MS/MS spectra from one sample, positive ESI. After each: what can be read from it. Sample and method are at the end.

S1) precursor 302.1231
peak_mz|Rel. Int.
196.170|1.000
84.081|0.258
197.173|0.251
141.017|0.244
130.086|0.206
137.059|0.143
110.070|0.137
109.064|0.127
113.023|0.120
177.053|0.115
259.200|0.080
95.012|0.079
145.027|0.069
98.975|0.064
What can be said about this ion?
Fragments with one fitting formula: 113.023 C5H5O3+, 84.081 C5H10N+. Often a marker: 84.081 (lysine or pipecolate immonium); isomers are possible. Formula: undetermined. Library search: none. Elutes at 3.0 min.

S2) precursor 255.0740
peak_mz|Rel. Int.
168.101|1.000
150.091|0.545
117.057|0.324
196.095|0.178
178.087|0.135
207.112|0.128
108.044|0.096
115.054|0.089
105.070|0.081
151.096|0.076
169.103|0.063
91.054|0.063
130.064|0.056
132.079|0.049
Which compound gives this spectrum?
Fragments with one fitting formula: 115.054 C9H7+, 105.070 C8H9+. Formula: undetermined. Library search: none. Elutes at 3.1 min.

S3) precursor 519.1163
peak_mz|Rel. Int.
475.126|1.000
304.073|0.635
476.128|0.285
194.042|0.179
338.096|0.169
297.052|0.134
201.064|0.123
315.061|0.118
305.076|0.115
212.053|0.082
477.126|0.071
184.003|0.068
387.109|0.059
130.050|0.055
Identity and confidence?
Likely formula C20H24N4O9S ([M+Na]+, ion C20H24N4NaO9S+). Class: Carboxylic acids and derivatives. Another ion of the same compound would help confirm this. Confidence 0.73. Elutes at 3.1 min.
Peaks: 475.126 = C19H24N4NaO7S+; 130.050 = C5H8NO3+

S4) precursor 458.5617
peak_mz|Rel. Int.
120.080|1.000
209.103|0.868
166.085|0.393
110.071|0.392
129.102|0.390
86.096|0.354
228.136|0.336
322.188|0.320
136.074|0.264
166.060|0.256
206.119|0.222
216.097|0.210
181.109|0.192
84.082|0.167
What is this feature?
Fragments with one fitting formula: 86.096 C5H12N+. Often a marker: 86.096 (leucine or isoleucine immonium); isomers are possible. Formula: undetermined. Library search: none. Elutes at 3.2 min.

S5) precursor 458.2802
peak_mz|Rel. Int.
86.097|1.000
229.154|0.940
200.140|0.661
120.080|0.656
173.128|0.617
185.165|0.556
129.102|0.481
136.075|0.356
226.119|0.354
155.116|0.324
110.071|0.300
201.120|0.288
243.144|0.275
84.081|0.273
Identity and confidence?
Fragments with one fitting formula: 86.097 C5H12N+, 84.081 C5H10N+. Often a marker: 86.097 (leucine or isoleucine immonium), 84.081 (lysine or pipecolate immonium); isomers are possible. Formula: undetermined. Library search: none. Elutes at 3.4 min.

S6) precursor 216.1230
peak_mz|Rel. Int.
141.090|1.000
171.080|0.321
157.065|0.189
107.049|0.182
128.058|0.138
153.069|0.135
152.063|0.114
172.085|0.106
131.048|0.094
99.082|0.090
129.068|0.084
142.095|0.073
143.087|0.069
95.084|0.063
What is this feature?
Best ion formula, uncertain: C10H18NO4+. Confidence 0.76. Elutes at 3.5 min.
Peaks: 141.090 = C8H13O2+; 131.048 = C9H7O+; 107.049 = C7H7O+; 99.082 = C6H11O+; 95.084 = C7H11+

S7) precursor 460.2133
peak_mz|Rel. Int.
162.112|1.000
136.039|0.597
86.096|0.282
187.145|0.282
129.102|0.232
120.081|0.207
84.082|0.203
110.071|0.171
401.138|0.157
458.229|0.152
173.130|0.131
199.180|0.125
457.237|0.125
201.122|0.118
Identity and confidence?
Losses from the precursor: C3H9N to 401.138. Fragments with one fitting formula: 120.081 C8H10N+, 86.096 C5H12N+, 84.082 C5H10N+. Often a marker: 120.081 (phenylalanine immonium), 86.096 (leucine or isoleucine immonium), 84.082 (lysine or pipecolate immonium); isomers are possible. Formula: undetermined. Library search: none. Elutes at 3.7 min.

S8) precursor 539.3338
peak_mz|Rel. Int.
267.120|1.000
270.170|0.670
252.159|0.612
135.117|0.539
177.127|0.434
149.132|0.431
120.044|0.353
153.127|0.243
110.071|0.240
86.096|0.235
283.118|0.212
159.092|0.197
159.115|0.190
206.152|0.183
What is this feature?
The ion is C28H47N2O8+. A better scan would help confirm this. Confidence 0.95. Elutes at 3.8 min.
Peaks: 283.118 = C14H19O6+; 270.170 = C14H24NO4+; 267.120 = C9H19N2O7+; 252.159 = C14H22NO3+; 206.152 = C13H20NO+; 177.127 = C12H17O+; 159.115 = C12H15+; 159.092 = C10H11N2+; 153.127 = C10H17O+; 149.132 = C11H17+; 135.117 = C10H15+; 120.044 = C7H6NO+; 86.096 = C5H12N+

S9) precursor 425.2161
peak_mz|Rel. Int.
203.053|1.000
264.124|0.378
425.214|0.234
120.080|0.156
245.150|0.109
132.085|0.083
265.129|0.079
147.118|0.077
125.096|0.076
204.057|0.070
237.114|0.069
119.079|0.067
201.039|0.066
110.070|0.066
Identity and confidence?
Losses from the precursor: C6H12O6 to 245.150. Fragments with one fitting formula: 147.118 C11H15+. Formula: undetermined. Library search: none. Elutes at 4.2 min.

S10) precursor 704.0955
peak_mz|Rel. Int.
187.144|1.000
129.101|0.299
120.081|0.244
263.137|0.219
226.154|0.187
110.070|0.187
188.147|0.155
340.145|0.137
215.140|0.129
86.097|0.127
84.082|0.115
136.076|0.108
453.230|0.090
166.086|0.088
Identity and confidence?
Fragments with one fitting formula: 136.076 C8H10NO+, 120.081 C8H10N+, 86.097 C5H12N+, 84.082 C5H10N+. Often a marker: 120.081 (phenylalanine immonium); isomers are possible. Formula: undetermined. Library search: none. Elutes at 4.3 min.

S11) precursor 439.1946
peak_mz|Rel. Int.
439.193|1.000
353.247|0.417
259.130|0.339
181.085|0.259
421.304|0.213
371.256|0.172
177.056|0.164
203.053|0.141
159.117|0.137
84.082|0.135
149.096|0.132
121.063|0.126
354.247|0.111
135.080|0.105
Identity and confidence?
Losses from the precursor: C6H12O6 to 259.130. Fragments with one fitting formula: 159.117 C12H15+, 84.082 C5H10N+. Often a marker: 84.082 (lysine or pipecolate immonium); isomers are possible. Formula: undetermined. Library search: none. Elutes at 4.4 min.

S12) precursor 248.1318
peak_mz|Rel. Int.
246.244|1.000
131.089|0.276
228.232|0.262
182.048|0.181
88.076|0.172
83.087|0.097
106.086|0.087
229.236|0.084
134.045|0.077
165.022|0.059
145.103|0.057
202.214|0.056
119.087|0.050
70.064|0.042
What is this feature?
Fragments with one fitting formula: 106.086 C4H12NO2+, 88.076 C4H10NO+, 83.087 C6H11+. Formula: undetermined. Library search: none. Elutes at 4.6 min.

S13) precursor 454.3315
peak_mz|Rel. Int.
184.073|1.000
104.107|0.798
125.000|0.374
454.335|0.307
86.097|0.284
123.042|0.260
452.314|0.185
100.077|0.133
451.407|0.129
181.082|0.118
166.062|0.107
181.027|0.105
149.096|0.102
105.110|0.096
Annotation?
Probably LPC O-14:0, C22H48NO6P, as [M+H]+. Confidence 0.78. Elutes at 6.2 min.
Peaks: 184.073 = C5H15NO4P+; 166.062 = C5H13NO3P+; 149.096 = C10H13O+; 125.000 = C2H6O4P+; 104.107 = C5H14NO+; 100.077 = C5H10NO+; 86.097 = C5H12N+

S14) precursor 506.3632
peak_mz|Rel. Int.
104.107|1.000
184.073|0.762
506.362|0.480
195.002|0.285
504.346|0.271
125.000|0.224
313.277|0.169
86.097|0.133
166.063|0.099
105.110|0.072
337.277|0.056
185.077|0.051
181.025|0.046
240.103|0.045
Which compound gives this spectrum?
Probably LPC O-18:2, C26H52NO6P, as [M+H]+. Confidence 0.90. Elutes at 6.6 min.
Peaks: 506.362 = C26H53NO6P+ (precursor); 184.073 = C5H15NO4P+; 181.025 = C5H10O5P+; 166.063 = C5H13NO3P+; 125.000 = C2H6O4P+; 104.107 = C5H14NO+; 86.097 = C5H12N+

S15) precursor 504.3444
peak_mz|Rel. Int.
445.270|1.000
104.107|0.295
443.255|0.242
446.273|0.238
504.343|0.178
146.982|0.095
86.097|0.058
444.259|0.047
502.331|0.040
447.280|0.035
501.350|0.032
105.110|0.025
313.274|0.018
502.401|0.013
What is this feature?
Tentatively the lipid LPC O-16:0 (C24H52NO6P, [M+Na]+). Confidence 0.62. Elutes at 6.8 min.
Peaks: 504.343 = C24H52NNaO6P+ (precursor); 445.270 = C21H43NaO6P+; 146.982 = C2H5NaO4P+; 104.107 = C5H14NO+; 86.097 = C5H12N+

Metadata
Source: Mus musculus
Instrument: maXis
Preparation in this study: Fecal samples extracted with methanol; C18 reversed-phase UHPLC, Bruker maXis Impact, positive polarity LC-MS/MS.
Run details: extract: methanol; material: feces; method: C18 RP-UHPLC, positive mode, maXis Impact
Study: SEED Mouse Fecal
Accession: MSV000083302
